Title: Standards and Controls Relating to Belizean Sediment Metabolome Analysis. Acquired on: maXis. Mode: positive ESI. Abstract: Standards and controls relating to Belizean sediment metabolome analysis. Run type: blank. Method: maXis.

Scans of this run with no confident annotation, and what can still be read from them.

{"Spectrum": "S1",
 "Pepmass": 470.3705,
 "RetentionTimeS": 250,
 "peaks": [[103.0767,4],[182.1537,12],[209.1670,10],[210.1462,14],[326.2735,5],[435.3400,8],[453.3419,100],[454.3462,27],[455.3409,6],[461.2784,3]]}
Tentatively O=C1CCCCC(=O)NCCCCCCNC(=O)CCCCC(=O)NCCCCCCN1 (C24H44N4O4, [M+NH4]+). Class: Lactams. A better scan would help confirm this. Confidence 0.62.
Possible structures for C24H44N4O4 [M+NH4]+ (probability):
- O=C1CCCCC(=O)NCCCCCCNC(=O)CCCCC(=O)NCCCCCCN1 62%
- something else 38%
Peaks:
- 453.3419 C24H45N4O4+ (NH3 lost)
- 210.1462 C10H18N4O+•

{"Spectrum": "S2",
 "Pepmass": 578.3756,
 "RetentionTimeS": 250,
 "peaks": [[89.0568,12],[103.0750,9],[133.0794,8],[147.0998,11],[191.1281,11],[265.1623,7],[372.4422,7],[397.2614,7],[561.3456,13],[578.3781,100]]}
Neutral losses: NH3 to 561.3456. Low-mass fragments fit 103.0750 C5H11O2+.

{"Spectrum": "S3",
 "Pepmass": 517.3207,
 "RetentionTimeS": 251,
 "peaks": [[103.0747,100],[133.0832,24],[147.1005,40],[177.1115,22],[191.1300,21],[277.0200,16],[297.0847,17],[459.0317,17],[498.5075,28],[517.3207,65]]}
Ion C23H49O12+, likely [M+H]+ of C23H48O12; structure open.

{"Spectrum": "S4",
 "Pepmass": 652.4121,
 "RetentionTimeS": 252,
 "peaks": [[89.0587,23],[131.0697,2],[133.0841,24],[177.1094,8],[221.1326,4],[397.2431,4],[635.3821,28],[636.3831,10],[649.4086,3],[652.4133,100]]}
Neutral losses: NH3 to 635.3821. Low-mass fragments fit 131.0697 C6H11O3+, 89.0587 C4H9O2+. Often a marker: 89.0587 (polyethylene glycol unit); isomers are possible.

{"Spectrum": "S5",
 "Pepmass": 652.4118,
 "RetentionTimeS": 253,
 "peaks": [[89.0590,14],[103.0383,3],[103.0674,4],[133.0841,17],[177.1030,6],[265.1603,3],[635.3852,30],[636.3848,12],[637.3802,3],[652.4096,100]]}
Ion formula probably C28H62NO15+.

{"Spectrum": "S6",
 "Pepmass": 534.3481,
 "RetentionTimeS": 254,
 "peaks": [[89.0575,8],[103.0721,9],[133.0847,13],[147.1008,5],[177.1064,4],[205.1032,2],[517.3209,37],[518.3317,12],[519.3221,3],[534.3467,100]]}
Ion formula probably C23H52NO12+. A better scan would help confirm this.

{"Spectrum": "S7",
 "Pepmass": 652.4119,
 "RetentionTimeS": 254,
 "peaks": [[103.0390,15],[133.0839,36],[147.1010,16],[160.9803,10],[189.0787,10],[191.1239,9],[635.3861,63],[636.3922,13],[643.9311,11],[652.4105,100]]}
Composition C28H62NO15+; not identified further. A better scan would help confirm this.

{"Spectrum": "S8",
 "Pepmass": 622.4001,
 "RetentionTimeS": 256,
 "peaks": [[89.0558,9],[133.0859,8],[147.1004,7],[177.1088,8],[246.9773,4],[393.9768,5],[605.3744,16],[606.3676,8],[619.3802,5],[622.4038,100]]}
Low-mass fragments fit 147.1004 C7H15O3+.

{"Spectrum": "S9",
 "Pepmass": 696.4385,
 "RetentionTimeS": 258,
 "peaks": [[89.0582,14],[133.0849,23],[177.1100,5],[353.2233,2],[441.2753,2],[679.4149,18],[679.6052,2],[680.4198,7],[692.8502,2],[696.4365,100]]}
[M+NH4]+ of C30H62O16, probably HO-PEG15-OH, OCCOCCOCCOCCOCCOCCOCCOCCOCCOCCOCCOCCOCCOCCOCCO. A better scan would help confirm this. Confidence 0.84.
Possible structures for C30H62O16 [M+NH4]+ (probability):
- HO-PEG15-OH, OCCOCCOCCOCCOCCOCCOCCOCCOCCOCCOCCOCCOCCOCCOCCO 84%
- something else 16%
Peaks:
- 696.4365 precursor
- 353.2233 C27H29+
- 133.0849 C6H13O3+ from *CCOCCOCCO
- 89.0582 C4H9O2+ from *CCOCCO

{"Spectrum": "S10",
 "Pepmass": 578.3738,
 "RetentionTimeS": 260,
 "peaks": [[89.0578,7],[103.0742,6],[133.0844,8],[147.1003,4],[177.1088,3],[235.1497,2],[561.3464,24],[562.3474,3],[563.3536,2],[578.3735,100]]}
Tentatively COCCOCCOCCOCCOCCOCCOCCOCCOCCOCCOCCOCCO (C25H52O13, [M+NH4]+). Class: Organooxygen compounds. Confidence 0.52.
Possible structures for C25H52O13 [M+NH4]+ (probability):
- COCCOCCOCCOCCOCCOCCOCCOCCOCCOCCOCCOCCO 52%
- something else 48%
Peaks:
- 578.3735 precursor
- 561.3464 C25H53O13+ (NH3 lost)
- 147.1003 C7H15O3+
- 133.0844 C6H13O3+
- 103.0742 C5H11O2+

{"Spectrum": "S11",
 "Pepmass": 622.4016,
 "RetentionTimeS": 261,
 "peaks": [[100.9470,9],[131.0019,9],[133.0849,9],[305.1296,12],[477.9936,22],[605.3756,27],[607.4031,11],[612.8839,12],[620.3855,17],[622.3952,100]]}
Ion formula probably C27H60NO14+. A better scan would help confirm this.

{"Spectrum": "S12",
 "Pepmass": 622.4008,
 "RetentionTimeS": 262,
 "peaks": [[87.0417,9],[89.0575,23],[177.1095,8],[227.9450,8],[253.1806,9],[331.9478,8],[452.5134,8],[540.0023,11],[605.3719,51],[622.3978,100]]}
Ion formula probably C27H60NO14+. A better scan would help confirm this.

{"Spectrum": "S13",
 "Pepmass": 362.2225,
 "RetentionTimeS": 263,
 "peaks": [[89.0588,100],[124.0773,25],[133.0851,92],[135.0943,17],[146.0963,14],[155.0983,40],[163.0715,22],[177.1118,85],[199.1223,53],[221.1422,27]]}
Low-mass fragments fit 133.0851 C6H13O3+, 89.0588 C4H9O2+. Often a marker: 133.0851 (polyethylene glycol unit), 89.0588 (polyethylene glycol unit); isomers are possible.

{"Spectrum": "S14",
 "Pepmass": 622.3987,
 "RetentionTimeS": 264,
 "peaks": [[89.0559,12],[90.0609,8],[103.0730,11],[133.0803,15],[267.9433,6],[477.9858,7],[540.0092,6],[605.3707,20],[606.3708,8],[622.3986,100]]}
Ion formula probably C27H60NO14+.

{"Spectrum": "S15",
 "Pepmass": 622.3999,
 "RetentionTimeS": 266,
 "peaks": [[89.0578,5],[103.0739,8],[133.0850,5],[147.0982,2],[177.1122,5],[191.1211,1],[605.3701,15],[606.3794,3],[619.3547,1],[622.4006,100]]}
Neutral losses: NH3 to 605.3701. Low-mass fragments fit 133.0850 C6H13O3+. Often a marker: 133.0850 (polyethylene glycol unit); isomers are possible.

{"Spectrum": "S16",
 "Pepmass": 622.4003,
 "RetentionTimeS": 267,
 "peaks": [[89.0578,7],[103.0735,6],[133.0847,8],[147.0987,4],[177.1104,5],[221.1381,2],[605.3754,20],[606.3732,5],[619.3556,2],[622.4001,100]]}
Ion formula probably C27H60NO14+. A better scan would help confirm this.

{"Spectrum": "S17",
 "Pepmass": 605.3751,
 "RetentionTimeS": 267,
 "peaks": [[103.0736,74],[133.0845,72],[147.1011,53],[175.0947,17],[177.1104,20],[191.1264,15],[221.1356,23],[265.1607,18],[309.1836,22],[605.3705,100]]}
Ion formula probably C27H57O14+. This ion alone may not settle the call. Confidence 0.65.
Peaks:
- 605.3705 precursor
- 309.1836 C21H25O2+
- 191.1264 C9H19O4+
- 175.0947 C8H15O4+
- 147.1011 C7H15O3+
- 133.0845 C6H13O3+

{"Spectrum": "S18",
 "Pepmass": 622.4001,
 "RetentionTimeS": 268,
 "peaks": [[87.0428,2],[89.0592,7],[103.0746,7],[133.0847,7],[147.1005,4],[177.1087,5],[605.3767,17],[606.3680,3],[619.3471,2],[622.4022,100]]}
Low-mass fragments fit 147.1005 C7H15O3+, 133.0847 C6H13O3+, 103.0746 C5H11O2+, 89.0592 C4H9O2+, 87.0428 C4H7O2+. Often a marker: 133.0847 (polyethylene glycol unit), 89.0592 (polyethylene glycol unit); isomers are possible.

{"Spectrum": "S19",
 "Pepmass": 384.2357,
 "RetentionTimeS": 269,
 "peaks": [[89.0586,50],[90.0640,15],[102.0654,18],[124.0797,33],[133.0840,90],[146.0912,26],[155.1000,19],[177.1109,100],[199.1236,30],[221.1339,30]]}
Low-mass fragments fit 146.0912 C5H12N3O2+, 102.0654 C3H8N3O+, 89.0586 C4H9O2+. Often a marker: 89.0586 (polyethylene glycol unit); isomers are possible.

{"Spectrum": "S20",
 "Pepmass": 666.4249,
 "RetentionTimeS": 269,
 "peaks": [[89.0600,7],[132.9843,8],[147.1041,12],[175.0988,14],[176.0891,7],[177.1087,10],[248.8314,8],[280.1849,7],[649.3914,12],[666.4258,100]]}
Ion formula probably C29H64NO15+. A better scan would help confirm this.

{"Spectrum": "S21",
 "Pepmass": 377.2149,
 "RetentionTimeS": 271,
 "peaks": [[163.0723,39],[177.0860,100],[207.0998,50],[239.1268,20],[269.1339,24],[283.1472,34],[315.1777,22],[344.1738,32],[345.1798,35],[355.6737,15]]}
[M+H]+ of C14H28N6O6, probably COCN(CO)c1nc(N(COC)COC)nc(N(COC)COC)n1. Confidence 0.81.
Possible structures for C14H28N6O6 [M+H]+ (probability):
- COCN(CO)c1nc(N(COC)COC)nc(N(COC)COC)n1 81%
- something else 19%
Peaks:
- 269.1339 C12H19N3O4+•
- 177.0860 C6H13N2O4+
- 163.0723 C6H7N6+

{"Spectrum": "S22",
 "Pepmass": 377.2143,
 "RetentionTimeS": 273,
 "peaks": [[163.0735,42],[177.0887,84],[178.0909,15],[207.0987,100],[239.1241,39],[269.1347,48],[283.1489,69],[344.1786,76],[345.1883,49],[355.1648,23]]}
[M+H]+ of C14H28N6O6, probably COCN(CO)c1nc(N(COC)COC)nc(N(COC)COC)n1. Class: Organonitrogen compounds. Confidence 0.72.
Possible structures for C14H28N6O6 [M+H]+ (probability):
- COCN(CO)c1nc(N(COC)COC)nc(N(COC)COC)n1 72%
- COCN(COC)c1nc(N(COC)COC)nc(N(COC)OC)n1 5%
- something else 23%
Peaks:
- 344.1786 C13H24N6O5+•
- 283.1489 C11H19N6O3+ (C3H10O3 lost)
- 269.1347 C12H19N3O4+•
- 239.1241 C11H17N3O3+•
- 207.0987 C10H13N3O2+•
- 177.0887 C9H11N3O+•
- 163.0735 C10H11O2+

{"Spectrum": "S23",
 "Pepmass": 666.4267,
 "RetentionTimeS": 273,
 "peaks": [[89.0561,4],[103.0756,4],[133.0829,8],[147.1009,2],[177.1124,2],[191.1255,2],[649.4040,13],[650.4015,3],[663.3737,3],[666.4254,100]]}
Ion C29H64NO15+, likely [M+NH4]+ of C29H60O15; structure open.

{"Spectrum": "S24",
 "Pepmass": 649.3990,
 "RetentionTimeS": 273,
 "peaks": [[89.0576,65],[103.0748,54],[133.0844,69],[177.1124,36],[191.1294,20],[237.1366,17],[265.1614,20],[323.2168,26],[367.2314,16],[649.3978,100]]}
Ion formula probably C29H61O15+. A better scan would help confirm this.

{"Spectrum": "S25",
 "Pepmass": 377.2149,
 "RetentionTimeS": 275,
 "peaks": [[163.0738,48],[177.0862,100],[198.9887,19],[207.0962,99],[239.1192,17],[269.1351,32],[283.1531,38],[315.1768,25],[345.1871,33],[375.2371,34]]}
Tentatively COCN(CO)c1nc(N(COC)COC)nc(N(COC)COC)n1 (C14H28N6O6, [M+H]+). Confidence 0.63.
Possible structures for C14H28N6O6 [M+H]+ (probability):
- COCN(CO)c1nc(N(COC)COC)nc(N(COC)COC)n1 63%
- something else 37%
Peaks:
- 345.1871 C13H25N6O5+ (CH4O lost)
- 269.1351 C12H19N3O4+•
- 207.0962 C7H15N2O5+ (C7H14N4O lost)
- 163.0738 C10H11O2+

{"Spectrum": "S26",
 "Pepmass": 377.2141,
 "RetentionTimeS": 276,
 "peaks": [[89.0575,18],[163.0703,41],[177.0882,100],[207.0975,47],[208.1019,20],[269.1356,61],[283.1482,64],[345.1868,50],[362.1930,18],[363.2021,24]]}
[M+H]+ of C14H28N6O6, probably COCN(CO)c1nc(N(COC)COC)nc(N(COC)COC)n1. Class: Organonitrogen compounds. Confidence 0.73.
Possible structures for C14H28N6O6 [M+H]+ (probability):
- COCN(CO)c1nc(N(COC)COC)nc(N(COC)COC)n1 73%
- COCN(COC)c1nc(N(COC)COC)nc(N(COC)OC)n1 5%
- something else 22%
Peaks:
- 345.1868 C13H25N6O5+ (CH4O lost)
- 283.1482 C11H19N6O3+ (C3H10O3 lost)
- 269.1356 C12H19N3O4+•
- 207.0975 C8H11N6O+ (C6H18O5 lost)
- 177.0882 C9H11N3O+•
- 163.0703 C5H11N2O4+

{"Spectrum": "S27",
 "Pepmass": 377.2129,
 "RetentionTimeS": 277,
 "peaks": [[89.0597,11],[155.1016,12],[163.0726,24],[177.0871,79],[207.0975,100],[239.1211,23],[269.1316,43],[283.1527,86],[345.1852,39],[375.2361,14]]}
[M+H]+ of C14H28N6O6, probably COCN(CO)c1nc(N(COC)COC)nc(N(COC)COC)n1. Class: Organonitrogen compounds. Confidence 0.75.
Possible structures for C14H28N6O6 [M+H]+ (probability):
- COCN(CO)c1nc(N(COC)COC)nc(N(COC)COC)n1 75%
- COCN(COC)c1nc(N(COC)COC)nc(N(COC)OC)n1 5%
- something else 20%
Peaks:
- 345.1852 C13H25N6O5+ (CH4O lost)
- 207.0975 C8H11N6O+ (C6H18O5 lost)
- 177.0871 C7H9N6+
- 163.0726 C8H9N3O+•
- 89.0597 C4H9O2+

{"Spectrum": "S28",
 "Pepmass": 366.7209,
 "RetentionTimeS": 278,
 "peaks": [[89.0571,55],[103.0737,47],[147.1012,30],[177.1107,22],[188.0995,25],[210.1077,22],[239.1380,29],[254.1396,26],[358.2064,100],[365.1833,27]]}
Low-mass fragments fit 147.1012 C7H15O3+.

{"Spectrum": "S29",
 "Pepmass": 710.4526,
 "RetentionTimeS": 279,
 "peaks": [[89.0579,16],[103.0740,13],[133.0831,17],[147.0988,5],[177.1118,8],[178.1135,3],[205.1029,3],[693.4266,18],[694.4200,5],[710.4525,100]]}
Ion formula probably C31H68NO16+. A better scan would help confirm this.

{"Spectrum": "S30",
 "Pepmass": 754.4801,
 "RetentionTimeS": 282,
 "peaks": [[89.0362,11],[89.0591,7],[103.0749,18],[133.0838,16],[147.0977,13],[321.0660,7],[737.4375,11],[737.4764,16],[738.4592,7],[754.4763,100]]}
Ion formula probably C33H72NO17+. A better scan would help confirm this.

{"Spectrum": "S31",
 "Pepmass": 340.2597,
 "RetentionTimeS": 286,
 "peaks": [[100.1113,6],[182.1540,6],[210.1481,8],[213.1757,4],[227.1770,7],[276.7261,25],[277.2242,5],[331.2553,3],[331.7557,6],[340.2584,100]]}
Low-mass fragments fit 100.1113 C6H14N+.

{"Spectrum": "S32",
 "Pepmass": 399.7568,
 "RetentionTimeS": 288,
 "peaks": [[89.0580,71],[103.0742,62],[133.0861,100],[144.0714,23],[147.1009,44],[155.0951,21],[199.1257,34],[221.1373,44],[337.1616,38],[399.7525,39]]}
Low-mass fragments fit 147.1009 C7H15O3+.

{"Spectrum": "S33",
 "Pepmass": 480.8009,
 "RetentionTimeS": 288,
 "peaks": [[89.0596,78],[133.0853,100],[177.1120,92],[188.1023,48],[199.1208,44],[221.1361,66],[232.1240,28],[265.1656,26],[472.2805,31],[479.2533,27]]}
Low-mass fragments fit 133.0853 C6H13O3+, 89.0596 C4H9O2+. Often a marker: 133.0853 (polyethylene glycol unit), 89.0596 (polyethylene glycol unit); isomers are possible.

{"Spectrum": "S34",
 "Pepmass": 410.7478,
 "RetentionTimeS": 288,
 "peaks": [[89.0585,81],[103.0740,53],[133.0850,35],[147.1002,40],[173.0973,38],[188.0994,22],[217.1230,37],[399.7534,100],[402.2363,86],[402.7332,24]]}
Low-mass fragments fit 133.0850 C6H13O3+, 89.0585 C4H9O2+. Often a marker: 133.0850 (polyethylene glycol unit), 89.0585 (polyethylene glycol unit); isomers are possible.
